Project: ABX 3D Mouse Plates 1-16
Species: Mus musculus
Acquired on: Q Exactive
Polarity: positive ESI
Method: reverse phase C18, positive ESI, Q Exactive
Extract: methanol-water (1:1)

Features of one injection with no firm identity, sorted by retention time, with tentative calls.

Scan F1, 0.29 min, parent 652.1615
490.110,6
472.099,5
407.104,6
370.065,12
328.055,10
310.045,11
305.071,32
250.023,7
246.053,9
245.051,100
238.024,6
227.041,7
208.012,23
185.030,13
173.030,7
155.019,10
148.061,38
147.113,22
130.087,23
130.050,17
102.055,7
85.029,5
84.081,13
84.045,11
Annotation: Small ions: 147.113 C6H15N2O2+, 130.087 C6H12NO2+, 130.050 C5H8NO3+, 102.055 C4H8NO2+, 85.029 C4H5O2+, 84.081 C5H10N+, 84.045 C4H6NO+. Formula: undetermined. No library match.

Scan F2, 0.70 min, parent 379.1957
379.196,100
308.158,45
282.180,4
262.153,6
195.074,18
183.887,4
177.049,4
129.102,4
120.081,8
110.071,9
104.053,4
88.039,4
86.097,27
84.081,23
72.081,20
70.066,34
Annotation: Small ions: 129.102 C6H13N2O+, 120.081 C8H10N+, 110.071 C5H8N3+, 88.039 C3H6NO2+, 86.097 C5H12N+, 84.081 C5H10N+, 72.081 C4H10N+, 70.066 C4H8N+. Possible markers: 120.081 (phenylalanine immonium), 110.071 (histidine immonium), 86.097 (leucine or isoleucine immonium). Formula: undetermined. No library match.

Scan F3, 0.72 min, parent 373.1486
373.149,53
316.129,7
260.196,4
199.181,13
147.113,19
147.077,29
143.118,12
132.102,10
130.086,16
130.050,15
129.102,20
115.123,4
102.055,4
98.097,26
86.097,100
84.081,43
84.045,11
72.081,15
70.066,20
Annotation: C16H22N4NaO5+; most likely C16H22N4O5 as [M+Na]+. No structure assigned. This ion alone may not settle the call. Confidence 0.79.
Fragment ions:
- 373.149 C16H22N4NaO5+ (precursor)
- 316.129 C16H18N3O4+ (H4NNaO lost)
- 147.113 C6H15N2O2+
- 147.077 C5H11N2O3+
- 143.118 C7H15N2O+
- 132.102 C6H14NO2+
- 130.086 C6H12NO2+
- 130.050 C5H8NO3+
- 129.102 C6H13N2O+
- 115.123 C6H15N2+
- 102.055 C4H8NO2+
- 98.097 C6H12N+
- 86.097 C5H12N+
- 84.081 C5H10N+
- 84.045 C4H6NO+
- 72.081 C4H10N+
- 70.066 C4H8N+

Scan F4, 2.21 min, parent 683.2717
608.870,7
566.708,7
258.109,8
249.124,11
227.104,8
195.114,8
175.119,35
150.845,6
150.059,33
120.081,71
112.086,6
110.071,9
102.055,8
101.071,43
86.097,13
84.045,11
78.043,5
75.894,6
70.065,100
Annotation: C29H43N6O11S+; most likely C29H42N6O11S as [M+H]+. No structure assigned. A better scan would help confirm this. Confidence 0.89.
Fragment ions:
- 258.109 C10H16N3O5+
- 249.124 C13H17N2O3+
- 175.119 C6H15N4O2+
- 150.059 C5H12NO2S+
- 120.081 C8H10N+
- 112.086 C5H10N3+
- 110.071 C5H8N3+
- 102.055 C4H8NO2+
- 101.071 C4H9N2O+
- 86.097 C5H12N+
- 84.045 C4H6NO+
- 70.065 C4H8N+
Structure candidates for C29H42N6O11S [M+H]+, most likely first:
- CSCCC(NC(=O)C(CCC(=O)O)NC(=O)C(CCC(N)=O)NC(=O)C(CCC(=O)O)NC(=O)C(N)Cc1ccccc1)C(=O)O (in silico), p=0.14
- other, p=0.86

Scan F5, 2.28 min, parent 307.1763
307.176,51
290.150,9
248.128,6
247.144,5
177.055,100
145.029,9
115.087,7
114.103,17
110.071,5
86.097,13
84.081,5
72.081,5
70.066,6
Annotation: [M+H]+ of C15H22N4O3, probably Feruloyl agmatine, COc1cc(C=CC(=O)NCCCCNC(=N)N)ccc1O. Likely class: Cinnamic acids and derivatives. Confidence 0.76.
Fragment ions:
- 307.176 C15H23N4O3+ (precursor)
- 290.150 C15H20N3O3+ (NH3 lost)
- 248.128 C14H18NO3+ (*CCCCNC(=O)C=Cc1ccc(O)c(OC)c1)
- 247.144 C14H19N2O2+ (CH4N2O lost)
- 177.055 C10H9O3+ feruloyl acylium
- 145.029 C9H5O2+
- 115.087 C5H11N2O+
- 114.103 C5H12N3+ (*CCCCNC(=N)N)
- 110.071 C5H8N3+
- 86.097 C5H12N+
- 84.081 C5H10N+
- 72.081 C4H10N+
- 70.066 C4H8N+
Structure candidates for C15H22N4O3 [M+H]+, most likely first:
- Feruloyl agmatine, COc1cc(C=CC(=O)NCCCCNC(=N)N)ccc1O, p=0.76
- other, p=0.24

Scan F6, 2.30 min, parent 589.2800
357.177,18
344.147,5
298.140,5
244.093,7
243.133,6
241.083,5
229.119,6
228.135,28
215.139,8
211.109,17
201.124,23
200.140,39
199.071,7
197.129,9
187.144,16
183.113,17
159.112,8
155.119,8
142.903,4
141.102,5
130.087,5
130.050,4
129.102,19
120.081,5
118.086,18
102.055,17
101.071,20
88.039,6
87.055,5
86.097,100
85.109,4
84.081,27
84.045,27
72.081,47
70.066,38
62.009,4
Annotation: Small ions: 155.119 C8H15N2O+, 129.102 C6H13N2O+, 120.081 C8H10N+, 118.086 C5H12NO2+, 102.055 C4H8NO2+, 101.071 C4H9N2O+, 88.039 C3H6NO2+, 87.055 C3H7N2O+, 86.097 C5H12N+, 84.081 C5H10N+, 84.045 C4H6NO+, 72.081 C4H10N+, 70.066 C4H8N+. Possible markers: 86.097 (leucine or isoleucine immonium), 84.081 (lysine or pipecolate immonium), 84.045 (glutamate or glutamine fragment). Formula: undetermined. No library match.

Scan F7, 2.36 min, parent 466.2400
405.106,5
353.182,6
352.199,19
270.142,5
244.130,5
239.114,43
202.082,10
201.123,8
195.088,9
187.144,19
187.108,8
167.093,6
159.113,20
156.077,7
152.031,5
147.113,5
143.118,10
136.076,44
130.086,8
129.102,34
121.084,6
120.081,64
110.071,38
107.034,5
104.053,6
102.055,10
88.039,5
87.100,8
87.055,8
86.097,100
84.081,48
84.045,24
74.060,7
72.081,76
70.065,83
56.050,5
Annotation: Small ions: 167.093 C7H11N4O+, 159.113 C7H15N2O2+, 156.077 C6H10N3O2+, 147.113 C6H15N2O2+, 143.118 C7H15N2O+, 136.076 C8H10NO+, 129.102 C6H13N2O+, 120.081 C8H10N+, 110.071 C5H8N3+, 102.055 C4H8NO2+, 88.039 C3H6NO2+, 87.055 C3H7N2O+, 86.097 C5H12N+, 84.081 C5H10N+, 84.045 C4H6NO+, 74.060 C3H8NO+, 72.081 C4H10N+, 70.065 C4H8N+. Possible markers: 136.076 (tyrosine immonium), 120.081 (phenylalanine immonium), 110.071 (histidine immonium). Formula candidates: C19H36N3O10+ 0.16. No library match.

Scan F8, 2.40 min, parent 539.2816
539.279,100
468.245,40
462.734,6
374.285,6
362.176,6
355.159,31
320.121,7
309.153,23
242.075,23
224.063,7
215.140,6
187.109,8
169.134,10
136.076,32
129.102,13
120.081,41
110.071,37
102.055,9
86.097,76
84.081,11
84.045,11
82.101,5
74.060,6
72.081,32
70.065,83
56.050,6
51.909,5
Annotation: Small ions: 169.134 C9H17N2O+, 136.076 C8H10NO+, 129.102 C6H13N2O+, 120.081 C8H10N+, 110.071 C5H8N3+, 102.055 C4H8NO2+, 86.097 C5H12N+, 84.081 C5H10N+, 84.045 C4H6NO+, 74.060 C3H8NO+, 72.081 C4H10N+, 70.065 C4H8N+, 56.050 C3H6N+. Possible markers: 136.076 (tyrosine immonium), 120.081 (phenylalanine immonium), 110.071 (histidine immonium). Formula: undetermined. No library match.

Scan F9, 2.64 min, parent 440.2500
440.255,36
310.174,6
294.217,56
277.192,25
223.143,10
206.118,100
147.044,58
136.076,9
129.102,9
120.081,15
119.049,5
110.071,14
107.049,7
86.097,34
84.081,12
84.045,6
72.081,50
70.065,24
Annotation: Best ion formula, uncertain: C20H34N5O6+. The call may need more than this one scan. Confidence 0.60.
Fragment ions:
- 440.255 C20H34N5O6+ (precursor)
- 294.217 C16H28N3O2+
- 277.192 C16H25N2O2+
- 223.143 C10H17N5O+•
- 206.118 C12H16NO2+
- 147.044 C9H7O2+
- 136.076 C8H10NO+
- 129.102 C6H13N2O+
- 120.081 C8H10N+
- 119.049 C8H7O+
- 110.071 C5H8N3+
- 107.049 C7H7O+
- 86.097 C5H12N+
- 84.081 C5H10N+
- 84.045 C4H6NO+
- 72.081 C4H10N+
- 70.065 C4H8N+

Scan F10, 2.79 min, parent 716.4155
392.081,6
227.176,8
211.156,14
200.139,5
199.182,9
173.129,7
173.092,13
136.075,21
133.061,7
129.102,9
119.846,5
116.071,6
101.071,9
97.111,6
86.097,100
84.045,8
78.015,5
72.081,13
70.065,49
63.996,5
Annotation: Small ions: 173.129 C8H17N2O2+, 173.092 C7H13N2O3+, 129.102 C6H13N2O+, 116.071 C5H10NO2+, 101.071 C4H9N2O+, 86.097 C5H12N+, 84.045 C4H6NO+, 72.081 C4H10N+, 70.065 C4H8N+. Possible markers: 86.097 (leucine or isoleucine immonium), 70.065 (proline immonium). Formula: undetermined. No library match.

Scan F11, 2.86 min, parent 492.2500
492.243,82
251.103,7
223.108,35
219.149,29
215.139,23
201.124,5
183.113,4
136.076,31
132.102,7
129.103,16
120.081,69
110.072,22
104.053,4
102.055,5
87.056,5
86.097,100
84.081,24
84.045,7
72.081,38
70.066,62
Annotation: Small ions: 136.076 C8H10NO+, 132.102 C6H14NO2+, 129.103 C6H13N2O+, 120.081 C8H10N+, 102.055 C4H8NO2+, 86.097 C5H12N+, 84.081 C5H10N+, 84.045 C4H6NO+, 72.081 C4H10N+, 70.066 C4H8N+. Possible markers: 136.076 (tyrosine immonium), 120.081 (phenylalanine immonium), 86.097 (leucine or isoleucine immonium). Formula candidates: C28H34N3O5+ 0.19. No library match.

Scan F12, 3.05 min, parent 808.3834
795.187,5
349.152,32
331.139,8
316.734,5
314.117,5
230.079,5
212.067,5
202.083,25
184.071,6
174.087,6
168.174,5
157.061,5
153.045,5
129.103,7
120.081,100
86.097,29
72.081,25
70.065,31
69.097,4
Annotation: Small ions: 174.087 C6H12N3O3+, 157.061 C6H9N2O3+, 129.103 C6H13N2O+, 120.081 C8H10N+, 86.097 C5H12N+, 72.081 C4H10N+, 70.065 C4H8N+. Possible markers: 120.081 (phenylalanine immonium), 70.065 (proline immonium). Formula: undetermined. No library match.

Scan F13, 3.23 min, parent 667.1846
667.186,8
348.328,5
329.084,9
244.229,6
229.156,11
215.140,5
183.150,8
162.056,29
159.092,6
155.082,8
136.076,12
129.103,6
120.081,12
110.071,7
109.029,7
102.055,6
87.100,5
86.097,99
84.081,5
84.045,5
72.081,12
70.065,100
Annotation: Small ions: 159.092 C10H11N2+, 155.082 C7H11N2O2+, 136.076 C8H10NO+, 129.103 C6H13N2O+, 120.081 C8H10N+, 110.071 C5H8N3+, 109.029 C6H5O2+, 102.055 C4H8NO2+, 86.097 C5H12N+, 84.081 C5H10N+, 84.045 C4H6NO+, 72.081 C4H10N+, 70.065 C4H8N+. Possible markers: 86.097 (leucine or isoleucine immonium), 70.065 (proline immonium). Formula: undetermined. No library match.

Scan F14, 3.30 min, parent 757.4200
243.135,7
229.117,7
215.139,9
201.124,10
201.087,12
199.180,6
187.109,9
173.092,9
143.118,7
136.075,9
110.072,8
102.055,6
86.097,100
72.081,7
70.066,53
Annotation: Small ions: 173.092 C7H13N2O3+, 110.072 C5H8N3+, 102.055 C4H8NO2+, 86.097 C5H12N+, 72.081 C4H10N+, 70.066 C4H8N+. Possible markers: 86.097 (leucine or isoleucine immonium), 70.066 (proline immonium). Formula: undetermined. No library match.

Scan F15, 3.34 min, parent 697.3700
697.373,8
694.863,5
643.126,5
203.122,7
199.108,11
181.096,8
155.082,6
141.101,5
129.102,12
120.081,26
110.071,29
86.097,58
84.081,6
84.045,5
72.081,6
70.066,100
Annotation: Small ions: 120.081 C8H10N+, 110.071 C5H8N3+, 86.097 C5H12N+, 84.081 C5H10N+, 72.081 C4H10N+, 70.066 C4H8N+. Possible markers: 120.081 (phenylalanine immonium), 110.071 (histidine immonium), 86.097 (leucine or isoleucine immonium). Formula: undetermined. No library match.
